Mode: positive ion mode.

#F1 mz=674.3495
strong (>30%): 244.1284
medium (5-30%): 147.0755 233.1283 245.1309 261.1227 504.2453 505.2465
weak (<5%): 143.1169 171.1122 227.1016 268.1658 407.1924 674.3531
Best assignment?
[M+H]+ of C32H47N7O9; a weak lead is CC(N)C(=O)NC(C(=O)N1CCCC1C(=O)NC(Cc1ccc(O)cc1)C(=O)N1CCCC1C(=O)NC(CCC(N)=O)C(=O)O)C(C)C or something close to it. Estimated probability 0.51. Retention time: 179 s.
Structure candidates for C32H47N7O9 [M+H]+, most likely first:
  0.51 CC(N)C(=O)NC(C(=O)N1CCCC1C(=O)NC(Cc1ccc(O)cc1)C(=O)N1CCCC1C(=O)NC(CCC(N)=O)C(=O)O)C(C)C
  0.49 something else
Peaks:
  147.0755: C5H11N2O3+
  233.1283: C13H17N2O2+
  261.1227: C14H17N2O3+
  674.3531: C32H48N7O9+ (precursor)

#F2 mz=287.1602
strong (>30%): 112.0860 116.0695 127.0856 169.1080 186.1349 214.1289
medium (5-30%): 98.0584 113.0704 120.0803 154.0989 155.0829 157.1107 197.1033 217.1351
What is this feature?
Small ions: 120.0803 C8H10N+, 116.0695 C5H10NO2+, 113.0704 C5H9N2O+. Commonly read as 120.0803 (phenylalanine immonium), though other structures fit. Formula candidates: C13H23N2O5+, score 0.22. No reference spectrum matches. Retention time: 184 s.

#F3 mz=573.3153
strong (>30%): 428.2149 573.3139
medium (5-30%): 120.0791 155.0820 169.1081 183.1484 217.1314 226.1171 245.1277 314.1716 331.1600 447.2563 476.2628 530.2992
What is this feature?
Ion C27H41N8O6+, likely [M+H]+ of C27H40N8O6; structure open. A better scan would help confirm this. Estimated probability 0.88. Retention time: 186 s.
Peaks:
  120.0791: C8H10N+
  155.0820: C7H11N2O2+
  169.1081: C7H13N4O+
  183.1484: C10H19N2O+
  217.1314: C13H17N2O+
  226.1171: C10H16N3O3+
  245.1277: C14H17N2O2+
  573.3139: C27H41N8O6+ (precursor)

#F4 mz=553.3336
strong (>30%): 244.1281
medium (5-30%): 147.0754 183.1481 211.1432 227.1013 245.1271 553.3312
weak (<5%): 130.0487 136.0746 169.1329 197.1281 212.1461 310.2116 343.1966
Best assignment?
[M+H]+ of C26H44N6O7; a weak lead is CC(C)CC(N)C(=O)N1CCCC1C(=O)NC(C(=O)N1CCCC1C(=O)NC(CCC(N)=O)C(=O)O)C(C)C or something close to it. Estimated probability 0.54. Retention time: 187 s.
Structure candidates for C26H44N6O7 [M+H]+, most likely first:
  0.54 CC(C)CC(N)C(=O)N1CCCC1C(=O)NC(C(=O)N1CCCC1C(=O)NC(CCC(N)=O)C(=O)O)C(C)C
  0.07 CCC(C)C(N)C(=O)N1CCCC1C(=O)NC(C(=O)N1CCCC1C(=O)NC(CCC(N)=O)C(=O)O)C(C)C (in silico)
  0.39 something else
Peaks:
  147.0754: C5H11N2O3+
  183.1481: C10H19N2O+
  211.1432: C11H19N2O2+
  244.1281: C10H18N3O4+
  245.1271: C14H17N2O2+
  553.3312: C26H45N6O7+ (precursor)

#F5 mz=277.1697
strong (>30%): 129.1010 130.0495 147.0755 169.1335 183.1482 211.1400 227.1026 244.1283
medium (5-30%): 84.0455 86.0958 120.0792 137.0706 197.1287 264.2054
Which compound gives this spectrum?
Small ions: 86.0958 C5H12N+. Commonly read as 86.0958 (leucine or isoleucine immonium), though other structures fit. No confident formula. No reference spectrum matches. Retention time: 187 s.

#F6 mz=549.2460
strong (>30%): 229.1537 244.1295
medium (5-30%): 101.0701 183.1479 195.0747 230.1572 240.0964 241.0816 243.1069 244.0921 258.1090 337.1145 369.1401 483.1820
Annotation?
Small ions: 101.0701 C4H9N2O+. No confident formula. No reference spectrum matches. Retention time: 189 s.

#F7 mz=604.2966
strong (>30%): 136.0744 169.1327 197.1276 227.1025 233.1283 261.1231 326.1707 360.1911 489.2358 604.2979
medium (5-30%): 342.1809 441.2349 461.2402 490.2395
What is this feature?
Likely beta-casochemotide-1, CC(C)C(NC(=O)C1CCCN1C(=O)C(N)Cc1ccc(O)cc1)C(=O)NC(CCC(=O)O)C(=O)N1CCCC1C(=O)O or a close isomer (C29H41N5O9, [M+H]+). Likely class: Polypeptides. Estimated probability 0.74. Retention time: 190 s.
Structure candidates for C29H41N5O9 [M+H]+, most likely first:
  0.74 beta-casochemotide-1, CC(C)C(NC(=O)C1CCCN1C(=O)C(N)Cc1ccc(O)cc1)C(=O)NC(CCC(=O)O)C(=O)N1CCCC1C(=O)O
  0.26 something else
Peaks:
  136.0744: C8H10NO+
  169.1327: C9H17N2O+
  197.1276: C10H17N2O2+
  227.1025: C10H15N2O4+
  233.1283: C13H17N2O2+
  261.1231: C14H17N2O3+
  342.1809: C19H24N3O3+
  604.2979: C29H42N5O9+ (precursor)

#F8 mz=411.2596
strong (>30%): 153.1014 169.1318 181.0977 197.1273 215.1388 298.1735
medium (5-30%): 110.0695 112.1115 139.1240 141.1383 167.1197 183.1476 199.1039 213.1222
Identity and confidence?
Ion C20H35N4O5+, likely [M+H]+ of C20H34N4O5; structure open. Estimated probability 0.84. Retention time: 191 s.
Peaks:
  110.0695: C5H8N3+
  112.1115: C7H14N+
  141.1383: C8H17N2+
  153.1014: C8H13N2O+
  169.1318: C9H17N2O+
  181.0977: C9H13N2O2+
  183.1476: C10H19N2O+
  197.1273: C10H17N2O2+
  199.1039: C4H15N4O5+
  213.1222: C10H17N2O3+
  215.1388: C10H19N2O3+
  298.1735: C14H24N3O4+

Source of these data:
Organism or sample type: Staphylococcus aureus
Instrument: impact
Sample: strain: LAC; method: positive polarity, MS2; time: 0.5 h; medium: RPMI + 10% LB
Data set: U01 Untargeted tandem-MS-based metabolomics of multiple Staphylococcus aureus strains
